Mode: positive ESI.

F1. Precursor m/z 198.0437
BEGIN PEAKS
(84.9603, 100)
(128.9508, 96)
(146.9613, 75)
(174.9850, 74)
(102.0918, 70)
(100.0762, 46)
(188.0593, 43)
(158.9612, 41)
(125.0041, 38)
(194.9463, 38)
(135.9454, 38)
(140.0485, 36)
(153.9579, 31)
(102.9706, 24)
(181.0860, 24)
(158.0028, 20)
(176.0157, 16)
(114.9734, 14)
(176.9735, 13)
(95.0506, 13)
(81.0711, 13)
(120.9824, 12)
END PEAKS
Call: Small ions: 102.0918 C5H12NO+, 100.0762 C5H10NO+. Retention 1.1 min.

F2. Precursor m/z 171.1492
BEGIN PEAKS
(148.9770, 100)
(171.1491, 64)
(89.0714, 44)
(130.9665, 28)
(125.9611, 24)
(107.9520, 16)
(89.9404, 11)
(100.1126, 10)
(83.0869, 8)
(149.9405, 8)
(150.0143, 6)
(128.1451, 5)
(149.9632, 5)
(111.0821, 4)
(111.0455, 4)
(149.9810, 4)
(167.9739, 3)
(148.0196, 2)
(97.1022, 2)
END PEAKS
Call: Best ion formula, uncertain: C9H19N2O+. This spectrum alone may not be enough to confirm it. Some main peaks are unassigned, so the spectrum may be mixed. Retention 1.1 min.

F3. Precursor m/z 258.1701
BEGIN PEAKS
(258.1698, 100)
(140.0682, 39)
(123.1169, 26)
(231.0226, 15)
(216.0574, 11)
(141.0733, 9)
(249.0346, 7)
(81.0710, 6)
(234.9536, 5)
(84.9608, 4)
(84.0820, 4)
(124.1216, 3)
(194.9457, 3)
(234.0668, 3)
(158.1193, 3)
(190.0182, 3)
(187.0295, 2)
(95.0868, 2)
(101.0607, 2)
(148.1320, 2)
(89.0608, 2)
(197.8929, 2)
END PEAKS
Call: Composition C13H24NO4+; not identified further. This scan alone may not settle the call. Retention 1.1 min.

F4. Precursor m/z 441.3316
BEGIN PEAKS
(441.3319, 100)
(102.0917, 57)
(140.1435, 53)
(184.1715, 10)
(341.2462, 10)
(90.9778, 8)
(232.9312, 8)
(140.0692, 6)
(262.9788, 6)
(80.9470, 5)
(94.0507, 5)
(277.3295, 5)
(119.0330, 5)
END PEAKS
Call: Ion C24H45N2O5+, likely [M+H]+ of C24H44N2O5; structure open. Class: Piperidines. This scan alone may not settle the call. Estimated probability 0.91. Retention 1.1 min.
Possible structures for C24H44N2O5 [M+H]+ (probability): CC1(C)CC(OC(=O)CCC(=O)OC2CC(C)(C)N(CCO)C(C)(C)C2)CC(C)(C)N1 (in silico) 0.11; other 0.89
Annotated peaks: 441.3319 C24H45N2O5+ precursor; 140.1435 C9H18N+; 102.0917 C5H12NO+; 94.0507 C2H8NO3+

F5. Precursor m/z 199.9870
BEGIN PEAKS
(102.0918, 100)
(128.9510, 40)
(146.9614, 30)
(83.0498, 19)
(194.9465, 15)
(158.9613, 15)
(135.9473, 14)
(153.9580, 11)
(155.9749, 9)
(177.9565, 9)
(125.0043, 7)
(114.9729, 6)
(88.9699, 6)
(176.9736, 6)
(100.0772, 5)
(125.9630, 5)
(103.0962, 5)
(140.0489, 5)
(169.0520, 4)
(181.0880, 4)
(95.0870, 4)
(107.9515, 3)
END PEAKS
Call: Reads as inorganic or metal-containing ion. Estimated probability 0.80. Retention 1.1 min.

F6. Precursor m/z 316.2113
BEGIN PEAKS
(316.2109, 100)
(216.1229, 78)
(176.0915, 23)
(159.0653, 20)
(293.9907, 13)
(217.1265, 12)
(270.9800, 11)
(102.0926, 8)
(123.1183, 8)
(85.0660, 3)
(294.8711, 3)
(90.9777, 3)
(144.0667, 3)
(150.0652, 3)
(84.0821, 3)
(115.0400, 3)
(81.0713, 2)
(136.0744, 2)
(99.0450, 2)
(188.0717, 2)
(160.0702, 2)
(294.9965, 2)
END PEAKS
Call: Ion C16H30NO5+, likely [M+H]+ of C16H29NO5; structure open. This scan alone may not settle the call. Estimated probability 0.78. Retention 1.1 min.
Possible structures for C16H29NO5 [M+H]+ (probability): COC(=O)CCC(=O)OCCN1C(C)(C)CC(O)CC1(C)C 0.31; C=C(CC(=O)OC)OOCCN1C(C)(C)CC(O)CC1(C)C 0.20; other 0.49
Annotated peaks: 316.2109 C16H30NO5+ precursor; 216.1229 C10H18NO4+; 176.0915 C7H14NO4+; 159.0653 C7H11O4+

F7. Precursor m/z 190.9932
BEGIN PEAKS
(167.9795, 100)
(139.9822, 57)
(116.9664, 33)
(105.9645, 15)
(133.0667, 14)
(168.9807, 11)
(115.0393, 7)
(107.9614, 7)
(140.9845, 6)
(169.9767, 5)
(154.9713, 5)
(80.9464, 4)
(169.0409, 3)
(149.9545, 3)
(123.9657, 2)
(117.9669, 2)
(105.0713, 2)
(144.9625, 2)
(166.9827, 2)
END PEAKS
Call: Reads as inorganic or metal-containing ion. Estimated probability 0.80. Retention 1.1 min.

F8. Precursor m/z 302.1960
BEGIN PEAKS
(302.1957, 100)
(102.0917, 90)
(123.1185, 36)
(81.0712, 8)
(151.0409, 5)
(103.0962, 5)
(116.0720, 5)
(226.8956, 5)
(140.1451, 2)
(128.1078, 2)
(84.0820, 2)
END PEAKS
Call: [M+H]+ of C15H27NO5; best candidate, uncertain: CC1(C)CC(OC(=O)CCC(=O)O)CC(C)(C)N1CCO. This scan alone may not settle the call. Estimated probability 0.66. Retention 1.1 min.
Possible structures for C15H27NO5 [M+H]+ (probability): CC1(C)CC(OC(=O)CCC(=O)O)CC(C)(C)N1CCO 0.66; other 0.34
Annotated peaks: 302.1957 C15H28NO5+ precursor; 102.0917 C5H12NO+

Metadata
Sample origin: Homo sapiens
MS platform: Q Exactive
Preparation in this study: Swabs with prewashed 50% ethanol, data dependent MS/MS on a Q Exactive.
Material: skin or object surface swab
Extract: 50% ethanol swab
Dataset: MS Group 4 Person 4.1 through 4.4
